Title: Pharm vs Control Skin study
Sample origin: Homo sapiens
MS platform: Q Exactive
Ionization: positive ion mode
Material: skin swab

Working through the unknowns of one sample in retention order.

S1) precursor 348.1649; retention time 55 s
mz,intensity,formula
313.700,16,
233.135,5,
151.076,100,C9H11O2+
91.890,7,
85.028,11,C4H5O2+
68.920,4,
-> Best ion formula, uncertain: C15H26NO8+. A better scan would help confirm this.
Structure candidates for C15H22O8 [M+NH4]+, most likely first: 1-(p-Hydroxyphenyl)propylene glycol 4'-glucoside, CC(O)C(O)c1ccc(OC2OC(CO)C(O)C(O)C2O)cc1: 0.12; not listed: 0.88

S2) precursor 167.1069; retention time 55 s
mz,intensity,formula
167.107,39,C10H15O2+ precursor
149.096,28,C10H13O+ loss of H2O
149.060,100,
139.075,18,C8H11O2+ loss of C2H4
131.086,23,C10H11+ loss of 2 H2O
125.096,33,C8H13O+ loss of C2H2O
125.060,78,C7H9O2+ loss of C3H6
123.081,28,
121.101,30,C9H13+ loss of CH2O2
121.065,30,C8H9O+ loss of C2H6O
111.081,17,C7H11O+ loss of C3H4O
111.044,16,C6H7O2+ loss of C4H8
109.065,94,C7H9O+ loss of C3H6O
107.086,73,C8H11+ loss of C2H4O2
107.050,14,C7H7O+ loss of C3H8O
105.070,8,C8H9+ loss of C2H6O2
97.101,9,C7H13+ loss of C3H2O2
97.065,34,C6H9O+ loss of C4H6O
97.029,12,C5H5O2+ loss of C5H10
95.086,20,C7H11+ loss of C3H4O2
95.049,9,C6H7O+ loss of C4H8O
93.070,37,C7H9+ loss of C3H6O2
91.054,21,C7H7+ loss of C3H8O2
85.065,50,C5H9O+ loss of C5H6O
84.960,22,
81.070,32,C6H9+ loss of C4H6O2
79.055,28,C6H7+ loss of C4H8O2
55.018,8,C3H3O+
-> The ion is C10H15O2+.

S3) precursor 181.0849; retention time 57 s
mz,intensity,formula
181.086,100,C10H13O3+ precursor
171.066,3,
163.076,18,C10H11O2+ loss of H2O
153.056,3,C8H9O3+ loss of C2H4
142.061,8,
141.055,13,C7H9O3+ loss of C3H4
139.076,12,C8H11O2+ loss of C2H2O
135.080,28,C9H11O+ loss of CH2O2
125.060,4,C7H9O2+ loss of C3H4O
124.051,14,
123.080,7,
123.044,21,C7H7O2+ loss of C3H6O
121.102,3,
121.065,25,C8H9O+ loss of C2H4O2
111.969,3,
111.080,5,C7H11O+ loss of C3H2O2
111.044,6,C6H7O2+ loss of C4H6O
109.065,3,C7H9O+ loss of C3H4O2
107.086,9,C8H11+ loss of C2H2O3
99.044,9,C5H7O2+ loss of C5H6O
95.049,18,C6H7O+ loss of C4H6O2
93.070,40,C7H9+ loss of C3H4O3
91.054,10,C7H7+ loss of C3H6O3
83.049,9,C5H7O+ loss of C5H6O2
79.054,3,C6H7+
71.050,3,C4H7O+
67.055,3,C5H7+
55.055,3,C4H7+
-> Best ion formula, uncertain: C10H13O3+.
